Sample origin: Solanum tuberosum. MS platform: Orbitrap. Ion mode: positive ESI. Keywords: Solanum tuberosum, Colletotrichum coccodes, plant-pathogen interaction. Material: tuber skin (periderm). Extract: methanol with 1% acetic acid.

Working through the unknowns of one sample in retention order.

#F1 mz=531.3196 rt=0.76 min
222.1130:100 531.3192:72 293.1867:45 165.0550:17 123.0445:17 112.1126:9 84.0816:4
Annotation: [M+H]+ of C28H42N4O6, probably Kukoamine A, O=C(CCc1ccc(O)c(O)c1)NCCCNCCCCNCCCNC(=O)CCc1ccc(O)c(O)c1. Estimated probability 0.82.
Annotated peaks: 84.0816: C5H10N+; 112.1126: C7H14N+; 123.0445: C7H7O2+ from *Cc1ccc(O)c(O)c1; 165.0550: C9H9O3+ from *C(=O)CCc1ccc(O)c(O)c1; 222.1130: C12H16NO3+ from *CCCNC(=O)CCc1ccc(O)c(O)c1; 293.1867: C16H25N2O3+ from *CCCCNCCCNC(=O)CCc1ccc(O)c(O)c1; 531.3192: C28H43N4O6+ (precursor)
Ranked candidates for C28H42N4O6 [M+H]+: Kukoamine A, O=C(CCc1ccc(O)c(O)c1)NCCCNCCCCNCCCNC(=O)CCc1ccc(O)c(O)c1, p=82%; Kukoamine B, NCCCN(CCCCNCCCNC(=O)CCc1ccc(O)c(O)c1)C(=O)CCc1ccc(O)c(O)c1, p=14%; not listed, p=4%

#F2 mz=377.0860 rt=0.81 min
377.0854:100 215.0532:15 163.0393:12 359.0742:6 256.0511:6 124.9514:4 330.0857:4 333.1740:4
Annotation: Tentatively Chlorogenic Acid, O=C(C=Cc1ccc(O)c(O)c1)OC1CC(O)(C(=O)O)CC(O)C1O or a related isomer (C16H18O9, [M+Na]+). Estimated probability 0.53.
Annotated peaks: 163.0393: C9H7O3+; 215.0532: C7H12NaO6+; 359.0742: C16H16NaO8+; 377.0854: C16H18NaO9+ (precursor)
Ranked candidates for C16H18O9 [M+Na]+: Chlorogenic Acid, O=C(C=Cc1ccc(O)c(O)c1)OC1CC(O)(C(=O)O)CC(O)C1O, p=29%; 1-Caffeoylquinic acid, O=C(C=Cc1ccc(O)c(O)c1)OC1(C(=O)O)CC(O)C(O)C(O)C1, p=4%; not listed, p=67%

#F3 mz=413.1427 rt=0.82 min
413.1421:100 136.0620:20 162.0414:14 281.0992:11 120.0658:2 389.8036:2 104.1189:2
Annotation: [M+H]+ of C15H20N6O8, probably N6-Threonylcarbamoyladenosine, CC(O)C(NC(=O)Nc1ncnc2c1ncn2C1OC(CO)C(O)C1O)C(=O)O. Estimated probability 0.76.
Annotated peaks: 104.1189: C4H14N3+; 120.0658: C4H10NO3+ from *NC(C(=O)O)C(C)O; 136.0620: C5H6N5+ protonated adenine; 162.0414: C6H4N5O+; 413.1421: C15H21N6O8+ (precursor)
Ranked candidates for C15H20N6O8 [M+H]+: N6-Threonylcarbamoyladenosine, CC(O)C(NC(=O)Nc1ncnc2c1ncn2C1OC(CO)C(O)C1O)C(=O)O, p=76%; not listed, p=24%

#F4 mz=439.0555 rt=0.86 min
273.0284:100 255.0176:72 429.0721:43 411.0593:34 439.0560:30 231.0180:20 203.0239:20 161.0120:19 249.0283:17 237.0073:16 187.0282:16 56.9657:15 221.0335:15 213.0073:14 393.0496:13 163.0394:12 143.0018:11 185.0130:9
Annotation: Reads as metal adduct ion. Estimated probability 0.85.

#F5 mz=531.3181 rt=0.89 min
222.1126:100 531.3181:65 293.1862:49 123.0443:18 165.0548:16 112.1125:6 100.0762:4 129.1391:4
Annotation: [M+H]+ of C28H42N4O6, probably Kukoamine A, O=C(CCc1ccc(O)c(O)c1)NCCCNCCCCNCCCNC(=O)CCc1ccc(O)c(O)c1. Estimated probability 0.82.
Annotated peaks: 100.0762: C5H10NO+; 112.1125: C7H14N+; 123.0443: C7H7O2+ from *Cc1ccc(O)c(O)c1; 129.1391: C7H17N2+; 165.0548: C9H9O3+ from *C(=O)CCc1ccc(O)c(O)c1; 222.1126: C12H16NO3+ from *CCCNC(=O)CCc1ccc(O)c(O)c1; 293.1862: C16H25N2O3+ from *CCCCNCCCNC(=O)CCc1ccc(O)c(O)c1; 531.3181: C28H43N4O6+ (precursor)
Ranked candidates for C28H42N4O6 [M+H]+: Kukoamine A, O=C(CCc1ccc(O)c(O)c1)NCCCNCCCCNCCCNC(=O)CCc1ccc(O)c(O)c1, p=82%; Kukoamine B, NCCCN(CCCCNCCCNC(=O)CCc1ccc(O)c(O)c1)C(=O)CCc1ccc(O)c(O)c1, p=14%; not listed, p=4%

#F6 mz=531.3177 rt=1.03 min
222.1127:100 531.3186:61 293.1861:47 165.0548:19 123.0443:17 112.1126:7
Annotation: [M+H]+ of C28H42N4O6, probably Kukoamine A, O=C(CCc1ccc(O)c(O)c1)NCCCNCCCCNCCCNC(=O)CCc1ccc(O)c(O)c1. Class: Phenols. Estimated probability 0.82.
Annotated peaks: 112.1126: C7H14N+; 123.0443: C7H7O2+ from *Cc1ccc(O)c(O)c1; 165.0548: C9H9O3+ from *C(=O)CCc1ccc(O)c(O)c1; 222.1127: C12H16NO3+ from *CCCNC(=O)CCc1ccc(O)c(O)c1; 293.1861: C16H25N2O3+ from *CCCCNCCCNC(=O)CCc1ccc(O)c(O)c1; 531.3186: C28H43N4O6+ (precursor)
Ranked candidates for C28H42N4O6 [M+H]+: Kukoamine A, O=C(CCc1ccc(O)c(O)c1)NCCCNCCCCNCCCNC(=O)CCc1ccc(O)c(O)c1, p=82%; Kukoamine B, NCCCN(CCCCNCCCNC(=O)CCc1ccc(O)c(O)c1)C(=O)CCc1ccc(O)c(O)c1, p=14%; not listed, p=4%

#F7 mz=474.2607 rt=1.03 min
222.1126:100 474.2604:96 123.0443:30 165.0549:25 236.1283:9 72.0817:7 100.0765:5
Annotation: [M+H]+ of C25H35N3O6, probably Di-dihydrocaffeoyl spermidine, O=C(CCc1ccc(O)c(O)c1)NCCCCNCCCNC(=O)CCc1ccc(O)c(O)c1. Estimated probability 0.82.
Annotated peaks: 72.0817: C4H10N+; 100.0765: C5H10NO+; 123.0443: C7H7O2+ from *Cc1ccc(O)c(O)c1; 165.0549: C9H9O3+ from *C(=O)CCc1ccc(O)c(O)c1; 222.1126: C12H16NO3+ from *CCCNC(=O)CCc1ccc(O)c(O)c1; 236.1283: C13H18NO3+ from *CCCCNC(=O)CCc1ccc(O)c(O)c1; 474.2604: C25H36N3O6+ (precursor)
Ranked candidates for C25H35N3O6 [M+H]+: Di-dihydrocaffeoyl spermidine, O=C(CCc1ccc(O)c(O)c1)NCCCCNCCCNC(=O)CCc1ccc(O)c(O)c1, p=82%; NCCCCN(CCCNC(=O)CCc1ccc(O)c(O)c1)C(=O)CCc1ccc(O)c(O)c1, p=6%; NCCCNCCCCN(C(=O)CCc1ccc(O)c(O)c1)C(=O)CCc1ccc(O)c(O)c1, p=3%; NCCCN(CCCCNC(=O)CCc1ccc(O)c(O)c1)C(=O)CCc1ccc(O)c(O)c1, p=3%; not listed, p=6%

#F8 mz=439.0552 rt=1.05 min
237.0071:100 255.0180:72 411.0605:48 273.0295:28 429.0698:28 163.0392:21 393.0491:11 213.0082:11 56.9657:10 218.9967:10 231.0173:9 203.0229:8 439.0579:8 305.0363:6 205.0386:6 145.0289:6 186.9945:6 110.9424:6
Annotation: Reads as metal adduct ion. Estimated probability 0.61.

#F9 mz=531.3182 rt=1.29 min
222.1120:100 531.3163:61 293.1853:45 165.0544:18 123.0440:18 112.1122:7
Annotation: [M+H]+ of C28H42N4O6, probably Kukoamine A, O=C(CCc1ccc(O)c(O)c1)NCCCNCCCCNCCCNC(=O)CCc1ccc(O)c(O)c1. Estimated probability 0.82.
Annotated peaks: 112.1122: C7H14N+; 123.0440: C7H7O2+ from *Cc1ccc(O)c(O)c1; 165.0544: C9H9O3+ from *C(=O)CCc1ccc(O)c(O)c1; 293.1853: C16H25N2O3+ from *CCCCNCCCNC(=O)CCc1ccc(O)c(O)c1; 531.3163: C28H43N4O6+ (precursor)
Ranked candidates for C28H42N4O6 [M+H]+: Kukoamine A, O=C(CCc1ccc(O)c(O)c1)NCCCNCCCCNCCCNC(=O)CCc1ccc(O)c(O)c1, p=82%; Kukoamine B, NCCCN(CCCCNCCCNC(=O)CCc1ccc(O)c(O)c1)C(=O)CCc1ccc(O)c(O)c1, p=14%; not listed, p=4%

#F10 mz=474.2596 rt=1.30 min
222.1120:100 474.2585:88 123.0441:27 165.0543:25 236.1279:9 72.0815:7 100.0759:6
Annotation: [M+H]+ of C25H35N3O6, probably Di-dihydrocaffeoyl spermidine, O=C(CCc1ccc(O)c(O)c1)NCCCCNCCCNC(=O)CCc1ccc(O)c(O)c1. Estimated probability 0.82.
Annotated peaks: 72.0815: C4H10N+; 100.0759: C5H10NO+; 123.0441: C7H7O2+ from *Cc1ccc(O)c(O)c1; 165.0543: C9H9O3+ from *C(=O)CCc1ccc(O)c(O)c1; 222.1120: C12H16NO3+ from *CCCNC(=O)CCc1ccc(O)c(O)c1; 236.1279: C13H18NO3+ from *CCCCNC(=O)CCc1ccc(O)c(O)c1; 474.2585: C25H36N3O6+ (precursor)
Ranked candidates for C25H35N3O6 [M+H]+: Di-dihydrocaffeoyl spermidine, O=C(CCc1ccc(O)c(O)c1)NCCCCNCCCNC(=O)CCc1ccc(O)c(O)c1, p=82%; NCCCCN(CCCNC(=O)CCc1ccc(O)c(O)c1)C(=O)CCc1ccc(O)c(O)c1, p=6%; NCCCNCCCCN(C(=O)CCc1ccc(O)c(O)c1)C(=O)CCc1ccc(O)c(O)c1, p=3%; NCCCN(CCCCNC(=O)CCc1ccc(O)c(O)c1)C(=O)CCc1ccc(O)c(O)c1, p=3%; not listed, p=6%

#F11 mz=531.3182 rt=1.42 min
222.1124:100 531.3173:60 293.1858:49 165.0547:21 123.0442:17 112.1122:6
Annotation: [M+H]+ of C28H42N4O6, probably Kukoamine A, O=C(CCc1ccc(O)c(O)c1)NCCCNCCCCNCCCNC(=O)CCc1ccc(O)c(O)c1. Estimated probability 0.82.
Annotated peaks: 112.1122: C7H14N+; 123.0442: C7H7O2+ from *Cc1ccc(O)c(O)c1; 165.0547: C9H9O3+ from *C(=O)CCc1ccc(O)c(O)c1; 222.1124: C12H16NO3+ from *CCCNC(=O)CCc1ccc(O)c(O)c1; 293.1858: C16H25N2O3+ from *CCCCNCCCNC(=O)CCc1ccc(O)c(O)c1; 531.3173: C28H43N4O6+ (precursor)
Ranked candidates for C28H42N4O6 [M+H]+: Kukoamine A, O=C(CCc1ccc(O)c(O)c1)NCCCNCCCCNCCCNC(=O)CCc1ccc(O)c(O)c1, p=82%; Kukoamine B, NCCCN(CCCCNCCCNC(=O)CCc1ccc(O)c(O)c1)C(=O)CCc1ccc(O)c(O)c1, p=14%; not listed, p=4%

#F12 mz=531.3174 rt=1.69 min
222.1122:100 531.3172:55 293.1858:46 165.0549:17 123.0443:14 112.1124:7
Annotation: [M+H]+ of C28H42N4O6, probably Kukoamine A, O=C(CCc1ccc(O)c(O)c1)NCCCNCCCCNCCCNC(=O)CCc1ccc(O)c(O)c1. Class: Phenols. Estimated probability 0.82.
Annotated peaks: 112.1124: C7H14N+; 123.0443: C7H7O2+ from *Cc1ccc(O)c(O)c1; 165.0549: C9H9O3+ from *C(=O)CCc1ccc(O)c(O)c1; 222.1122: C12H16NO3+ from *CCCNC(=O)CCc1ccc(O)c(O)c1; 293.1858: C16H25N2O3+ from *CCCCNCCCNC(=O)CCc1ccc(O)c(O)c1; 531.3172: C28H43N4O6+ (precursor)
Ranked candidates for C28H42N4O6 [M+H]+: Kukoamine A, O=C(CCc1ccc(O)c(O)c1)NCCCNCCCCNCCCNC(=O)CCc1ccc(O)c(O)c1, p=82%; Kukoamine B, NCCCN(CCCCNCCCNC(=O)CCc1ccc(O)c(O)c1)C(=O)CCc1ccc(O)c(O)c1, p=14%; not listed, p=4%

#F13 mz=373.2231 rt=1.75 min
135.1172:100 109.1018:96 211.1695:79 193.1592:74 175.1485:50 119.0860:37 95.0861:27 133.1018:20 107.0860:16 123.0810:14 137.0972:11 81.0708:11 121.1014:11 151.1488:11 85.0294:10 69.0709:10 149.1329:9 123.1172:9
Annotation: Ion C19H33O7+, likely [M+H]+ of C19H32O7; structure open. Estimated probability 0.96.
Annotated peaks: 69.0709: C5H9+; 81.0708: C6H9+; 85.0294: C4H5O2+; 95.0861: C7H11+; 107.0860: C8H11+; 109.1018: C8H13+; 119.0860: C9H11+; 121.1014: C9H13+; 123.0810: C8H11O+; 123.1172: C9H15+; 133.1018: C10H13+; 135.1172: C10H15+; 137.0972: C9H13O+; 149.1329: C11H17+; 151.1488: C11H19+; 175.1485: C13H19+; 193.1592: C13H21O+; 211.1695: C13H23O2+
Ranked candidates for C19H32O7 [M+H]+: CC1=CC(=O)CC(C)(C)C1CCC(C)OC1OC(CO)C(O)C(O)C1O, p=12%; not listed, p=88%

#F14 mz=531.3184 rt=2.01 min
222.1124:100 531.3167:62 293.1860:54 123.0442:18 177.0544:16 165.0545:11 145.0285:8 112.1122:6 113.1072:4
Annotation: [M+H]+ of C28H42N4O6, probably Kukoamine A, O=C(CCc1ccc(O)c(O)c1)NCCCNCCCCNCCCNC(=O)CCc1ccc(O)c(O)c1. Estimated probability 0.81.
Annotated peaks: 112.1122: C7H14N+; 113.1072: C6H13N2+; 123.0442: C7H7O2+ from *Cc1ccc(O)c(O)c1; 145.0285: C9H5O2+; 165.0545: C9H9O3+ from *C(=O)CCc1ccc(O)c(O)c1; 177.0544: C10H9O3+; 222.1124: C12H16NO3+ from *CCCNC(=O)CCc1ccc(O)c(O)c1; 293.1860: C16H25N2O3+ from *CCCCNCCCNC(=O)CCc1ccc(O)c(O)c1; 531.3167: C28H43N4O6+ (precursor)
Ranked candidates for C28H42N4O6 [M+H]+: Kukoamine A, O=C(CCc1ccc(O)c(O)c1)NCCCNCCCCNCCCNC(=O)CCc1ccc(O)c(O)c1, p=81%; Kukoamine B, NCCCN(CCCCNCCCNC(=O)CCc1ccc(O)c(O)c1)C(=O)CCc1ccc(O)c(O)c1, p=14%; not listed, p=5%

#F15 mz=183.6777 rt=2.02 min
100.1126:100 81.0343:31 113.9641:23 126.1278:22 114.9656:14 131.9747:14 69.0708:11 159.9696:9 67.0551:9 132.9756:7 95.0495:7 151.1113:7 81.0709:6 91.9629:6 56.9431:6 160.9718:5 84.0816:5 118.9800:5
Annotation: Unassigned.
